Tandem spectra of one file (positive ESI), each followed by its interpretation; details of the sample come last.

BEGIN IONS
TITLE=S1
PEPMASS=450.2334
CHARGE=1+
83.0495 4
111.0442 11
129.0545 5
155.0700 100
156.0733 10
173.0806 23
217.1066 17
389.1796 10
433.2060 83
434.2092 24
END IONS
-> [M+NH4]+ of C20H32O10, probably 1,4,7,14,17,20-hexaoxacyclohexacosane-8,13,21,26-tetrone, O=C1CCCCC(=O)OCCOCCOC(=O)CCCCC(=O)OCCOCCO1. Likely class: Carboxylic acids and derivatives. Retention 642 s.
Assigned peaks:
433.2060 C20H33O10+ loss of NH3
389.1796 C18H29O9+ loss of C2H7NO
217.1066 C10H17O5+
173.0806 C8H13O4+
129.0545 C6H9O3+
111.0442 C6H7O2+
83.0495 C5H7O+
Possible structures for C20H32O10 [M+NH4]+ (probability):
1,4,7,14,17,20-hexaoxacyclohexacosane-8,13,21,26-tetrone, O=C1CCCCC(=O)OCCOCCOC(=O)CCCCC(=O)OCCOCCO1, p=0.74
not listed, p=0.26

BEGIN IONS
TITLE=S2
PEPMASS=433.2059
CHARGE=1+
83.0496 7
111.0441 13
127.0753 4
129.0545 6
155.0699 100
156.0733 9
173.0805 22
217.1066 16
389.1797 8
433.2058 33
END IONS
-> [M+H]+ of C20H32O10; best candidate, uncertain: 1,4,7,14,17,20-hexaoxacyclohexacosane-8,13,21,26-tetrone, O=C1CCCCC(=O)OCCOCCOC(=O)CCCCC(=O)OCCOCCO1. Likely class: Carboxylic acids and derivatives. Retention 647 s.
Assigned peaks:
433.2058 C20H33O10+ (precursor)
389.1797 C18H29O9+ loss of C2H4O
217.1066 C10H17O5+
173.0805 C8H13O4+
129.0545 C6H9O3+
127.0753 C7H11O2+
111.0441 C6H7O2+
83.0496 C5H7O+
Possible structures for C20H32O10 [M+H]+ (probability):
1,4,7,14,17,20-hexaoxacyclohexacosane-8,13,21,26-tetrone, O=C1CCCCC(=O)OCCOCCOC(=O)CCCCC(=O)OCCOCCO1, p=0.67
not listed, p=0.33

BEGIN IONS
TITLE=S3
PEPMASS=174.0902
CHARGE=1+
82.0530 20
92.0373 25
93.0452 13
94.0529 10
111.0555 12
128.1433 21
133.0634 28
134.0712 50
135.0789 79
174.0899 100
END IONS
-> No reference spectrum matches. Ranked ion formulas (unconfirmed): C11H12NO+ (36% of fragment height). The first would be C11H11NO as [M+H]+. Under C11H12NO+: main product ions: 135.0789 C9H11O+, 133.0634 C9H9O+. Retention 594 s.

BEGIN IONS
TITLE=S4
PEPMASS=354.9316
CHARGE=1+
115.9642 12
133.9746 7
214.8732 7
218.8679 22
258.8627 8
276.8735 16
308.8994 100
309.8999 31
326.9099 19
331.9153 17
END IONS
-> Likely inorganic or metal-containing ion. Retention 654 s.

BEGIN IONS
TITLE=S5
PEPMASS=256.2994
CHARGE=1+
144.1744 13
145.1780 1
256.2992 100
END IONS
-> The ion is C17H38N+. Likely class: Organonitrogen compounds. Retention 638 s.
Assigned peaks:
256.2992 C17H38N+ (precursor)
144.1744 C9H22N+

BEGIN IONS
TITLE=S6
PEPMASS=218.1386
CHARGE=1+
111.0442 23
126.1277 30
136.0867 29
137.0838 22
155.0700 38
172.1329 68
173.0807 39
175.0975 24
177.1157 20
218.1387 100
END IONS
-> Best ion formula, uncertain: C10H20NO4+. Retention 646 s.
Assigned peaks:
218.1387 C10H20NO4+ (precursor)
175.0975 C8H15O4+ loss of C2H5N
173.0807 C8H13O4+ loss of C2H7N
172.1329 C9H18NO2+ loss of CH2O2
126.1277 C8H16N+ loss of C2H4O4
111.0442 C6H7O2+

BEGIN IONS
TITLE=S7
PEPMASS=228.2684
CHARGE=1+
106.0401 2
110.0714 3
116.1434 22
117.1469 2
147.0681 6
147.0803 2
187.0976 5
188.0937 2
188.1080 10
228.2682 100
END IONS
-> The ion is C15H34N+. Retention 582 s.

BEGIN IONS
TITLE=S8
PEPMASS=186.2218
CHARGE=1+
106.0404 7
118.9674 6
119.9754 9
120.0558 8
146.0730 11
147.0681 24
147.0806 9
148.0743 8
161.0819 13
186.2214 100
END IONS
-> Best ion formula, uncertain: C12H28N+. May be an in-source fragment. Retention 614 s.

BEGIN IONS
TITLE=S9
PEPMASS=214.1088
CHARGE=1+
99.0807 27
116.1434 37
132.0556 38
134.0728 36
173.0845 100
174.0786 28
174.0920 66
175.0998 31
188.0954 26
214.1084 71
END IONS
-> The ion is C11H12N5+. A better scan would help confirm this. Retention 643 s.
Assigned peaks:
214.1084 C11H12N5+ (precursor)
188.0954 C9H10N5+ loss of C2H2
175.0998 C9H11N4+ loss of C2HN
174.0786 C8H8N5+ loss of C3H4
173.0845 C9H9N4+ loss of C2H3N
134.0728 C7H8N3+ loss of C4H4N2
132.0556 C7H6N3+ loss of C4H6N2

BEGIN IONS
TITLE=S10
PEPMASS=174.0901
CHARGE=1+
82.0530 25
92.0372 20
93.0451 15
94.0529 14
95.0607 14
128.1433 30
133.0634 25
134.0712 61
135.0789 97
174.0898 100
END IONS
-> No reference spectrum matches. No confident formula. Retention 631 s.

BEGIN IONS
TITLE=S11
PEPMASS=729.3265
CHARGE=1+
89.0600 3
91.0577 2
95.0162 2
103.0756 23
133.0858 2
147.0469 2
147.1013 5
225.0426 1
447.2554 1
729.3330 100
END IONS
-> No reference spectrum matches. No confident formula. Low-mass fragments fit 89.0600 C4H9O2+. Retention 559 s.

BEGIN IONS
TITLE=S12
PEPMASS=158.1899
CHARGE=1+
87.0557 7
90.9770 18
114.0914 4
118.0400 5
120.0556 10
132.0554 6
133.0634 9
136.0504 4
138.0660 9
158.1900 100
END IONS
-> Likely inorganic or metal-containing ion. A better scan would help confirm this. Retention 645 s.

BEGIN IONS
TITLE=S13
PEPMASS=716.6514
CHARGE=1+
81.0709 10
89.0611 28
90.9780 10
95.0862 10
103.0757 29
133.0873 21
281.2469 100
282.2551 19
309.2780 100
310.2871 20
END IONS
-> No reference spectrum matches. No confident formula. Low-mass fragments fit 89.0611 C4H9O2+, 81.0709 C6H9+. Retention 647 s.

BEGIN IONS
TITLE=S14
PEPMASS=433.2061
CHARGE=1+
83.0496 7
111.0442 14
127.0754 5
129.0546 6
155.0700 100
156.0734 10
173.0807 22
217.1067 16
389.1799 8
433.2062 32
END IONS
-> [M+H]+ of C20H32O10; best candidate, uncertain: 1,4,7,14,17,20-hexaoxacyclohexacosane-8,13,21,26-tetrone, O=C1CCCCC(=O)OCCOCCOC(=O)CCCCC(=O)OCCOCCO1. Likely class: Carboxylic acids and derivatives. Retention 612 s.
Assigned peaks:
433.2062 C20H33O10+ (precursor)
389.1799 C18H29O9+ loss of C2H4O
217.1067 C10H17O5+
173.0807 C8H13O4+
129.0546 C6H9O3+
127.0754 C7H11O2+
111.0442 C6H7O2+
83.0496 C5H7O+
Possible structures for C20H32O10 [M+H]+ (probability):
1,4,7,14,17,20-hexaoxacyclohexacosane-8,13,21,26-tetrone, O=C1CCCCC(=O)OCCOCCOC(=O)CCCCC(=O)OCCOCCO1, p=0.67
not listed, p=0.33

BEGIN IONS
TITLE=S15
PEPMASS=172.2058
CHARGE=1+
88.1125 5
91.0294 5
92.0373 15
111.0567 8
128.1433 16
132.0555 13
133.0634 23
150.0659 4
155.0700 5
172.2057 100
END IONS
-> Best ion formula, uncertain: C11H26N+. This spectrum alone may not be enough to confirm it. Retention 601 s.

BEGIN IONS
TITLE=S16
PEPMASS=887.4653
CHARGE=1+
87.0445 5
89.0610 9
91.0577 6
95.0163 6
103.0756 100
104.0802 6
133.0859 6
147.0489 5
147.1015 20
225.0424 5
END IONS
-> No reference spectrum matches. No confident formula. Low-mass fragments fit 89.0610 C4H9O2+, 87.0445 C4H7O2+. Retention 628 s.

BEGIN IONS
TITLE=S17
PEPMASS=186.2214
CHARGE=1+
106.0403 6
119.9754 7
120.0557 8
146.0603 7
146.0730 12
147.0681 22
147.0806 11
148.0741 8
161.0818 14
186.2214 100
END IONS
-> Best ion formula, uncertain: C12H28N+. May be an in-source fragment. Retention 641 s.

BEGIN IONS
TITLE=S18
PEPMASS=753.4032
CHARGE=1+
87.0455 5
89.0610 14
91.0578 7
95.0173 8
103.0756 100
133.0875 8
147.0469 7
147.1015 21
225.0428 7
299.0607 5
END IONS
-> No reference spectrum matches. No confident formula. Low-mass fragments fit 89.0610 C4H9O2+. Retention 640 s.

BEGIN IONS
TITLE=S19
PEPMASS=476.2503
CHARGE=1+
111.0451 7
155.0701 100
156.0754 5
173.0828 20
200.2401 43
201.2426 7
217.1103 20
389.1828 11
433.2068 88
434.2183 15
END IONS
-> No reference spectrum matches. Ranked ion formulas (unconfirmed): C22H38NO10+ (83% of fragment height). Retention 572 s.

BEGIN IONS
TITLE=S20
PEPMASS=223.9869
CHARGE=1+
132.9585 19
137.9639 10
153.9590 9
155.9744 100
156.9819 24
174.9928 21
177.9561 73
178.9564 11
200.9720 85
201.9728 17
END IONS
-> Likely inorganic or metal-containing ion. Retention 651 s.

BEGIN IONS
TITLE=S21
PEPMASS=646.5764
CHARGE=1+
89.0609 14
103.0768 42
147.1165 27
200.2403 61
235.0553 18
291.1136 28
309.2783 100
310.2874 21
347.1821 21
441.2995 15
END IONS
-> Best ion formula, uncertain: C41H76NO4+. Retention 626 s.
Assigned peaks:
309.2783 C20H37O2+
147.1165 C11H15+
103.0768 C5H11O2+

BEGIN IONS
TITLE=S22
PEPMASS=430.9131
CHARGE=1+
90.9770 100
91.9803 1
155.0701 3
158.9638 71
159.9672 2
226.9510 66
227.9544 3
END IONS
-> Likely inorganic or metal-containing ion. Retention 650 s.

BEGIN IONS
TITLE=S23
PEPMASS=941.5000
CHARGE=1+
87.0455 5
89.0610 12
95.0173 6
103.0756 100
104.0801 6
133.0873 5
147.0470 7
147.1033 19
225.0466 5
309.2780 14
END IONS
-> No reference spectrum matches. No confident formula. Low-mass fragments fit 89.0610 C4H9O2+, 87.0455 C4H7O2+. Retention 637 s.

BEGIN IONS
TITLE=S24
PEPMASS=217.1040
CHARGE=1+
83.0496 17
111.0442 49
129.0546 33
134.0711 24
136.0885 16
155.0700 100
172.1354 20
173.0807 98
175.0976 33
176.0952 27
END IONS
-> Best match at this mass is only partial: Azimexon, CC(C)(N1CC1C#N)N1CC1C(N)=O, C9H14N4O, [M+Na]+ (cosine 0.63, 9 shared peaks). Ranked ion formulas (unconfirmed): C9H14N4NaO+ (90% of fragment height). Retention 635 s.

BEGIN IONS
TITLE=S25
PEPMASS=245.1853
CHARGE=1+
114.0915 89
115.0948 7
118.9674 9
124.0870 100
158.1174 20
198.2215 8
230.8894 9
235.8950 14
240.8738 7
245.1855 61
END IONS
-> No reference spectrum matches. Ranked ion formulas (unconfirmed): C12H25N2O3+ (48% of fragment height). Retention 653 s.

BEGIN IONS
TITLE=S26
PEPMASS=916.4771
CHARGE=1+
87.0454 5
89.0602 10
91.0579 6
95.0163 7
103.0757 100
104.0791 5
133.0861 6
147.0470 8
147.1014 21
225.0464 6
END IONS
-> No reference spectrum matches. No confident formula. Low-mass fragments fit 89.0602 C4H9O2+, 87.0454 C4H7O2+. Retention 611 s.

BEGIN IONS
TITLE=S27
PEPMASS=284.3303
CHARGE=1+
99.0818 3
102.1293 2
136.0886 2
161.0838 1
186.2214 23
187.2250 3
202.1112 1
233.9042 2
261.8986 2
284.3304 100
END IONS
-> Best ion formula, uncertain: C19H42N+. A better scan would help confirm this. Retention 607 s.
Assigned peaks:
284.3304 C19H42N+ (precursor)
186.2214 C12H28N+ loss of C7H14
102.1293 C6H16N+

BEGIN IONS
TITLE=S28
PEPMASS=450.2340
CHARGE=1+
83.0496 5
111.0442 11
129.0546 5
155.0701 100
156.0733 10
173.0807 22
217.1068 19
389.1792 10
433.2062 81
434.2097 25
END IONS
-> [M+NH4]+ of C20H32O10, probably 1,4,7,14,17,20-hexaoxacyclohexacosane-8,13,21,26-tetrone, O=C1CCCCC(=O)OCCOCCOC(=O)CCCCC(=O)OCCOCCO1. Likely class: Carboxylic acids and derivatives. Retention 613 s.
Assigned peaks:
433.2062 C20H33O10+ loss of NH3
389.1792 C18H29O9+ loss of C2H7NO
217.1068 C10H17O5+
173.0807 C8H13O4+
129.0546 C6H9O3+
111.0442 C6H7O2+
83.0496 C5H7O+
Possible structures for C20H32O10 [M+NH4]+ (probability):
1,4,7,14,17,20-hexaoxacyclohexacosane-8,13,21,26-tetrone, O=C1CCCCC(=O)OCCOCCOC(=O)CCCCC(=O)OCCOCCO1, p=0.74
not listed, p=0.26

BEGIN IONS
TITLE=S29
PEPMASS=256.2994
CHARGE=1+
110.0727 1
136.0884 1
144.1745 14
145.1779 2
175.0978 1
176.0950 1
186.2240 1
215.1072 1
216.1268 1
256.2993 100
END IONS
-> The ion is C17H38N+. Likely class: Organonitrogen compounds. A better scan would help confirm this. Retention 586 s.
Assigned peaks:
256.2993 C17H38N+ (precursor)
186.2240 C12H28N+ loss of C5H10
144.1745 C9H22N+

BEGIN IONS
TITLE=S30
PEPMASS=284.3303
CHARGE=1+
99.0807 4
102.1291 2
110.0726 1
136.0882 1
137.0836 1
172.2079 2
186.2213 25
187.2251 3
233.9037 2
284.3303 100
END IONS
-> Best ion formula, uncertain: C19H42N+. A better scan would help confirm this. Retention 640 s.
Assigned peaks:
284.3303 C19H42N+ (precursor)
186.2213 C12H28N+ loss of C7H14
172.2079 C11H26N+
102.1291 C6H16N+

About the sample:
Source: Homo sapiens
Instrument: Q Exactive
Study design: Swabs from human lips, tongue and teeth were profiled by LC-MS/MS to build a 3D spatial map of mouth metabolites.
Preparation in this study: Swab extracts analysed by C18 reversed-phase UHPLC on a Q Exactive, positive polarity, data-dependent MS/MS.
Material: mouth swab
Method: C18 RP-UHPLC, Q Exactive, positive mode
Project: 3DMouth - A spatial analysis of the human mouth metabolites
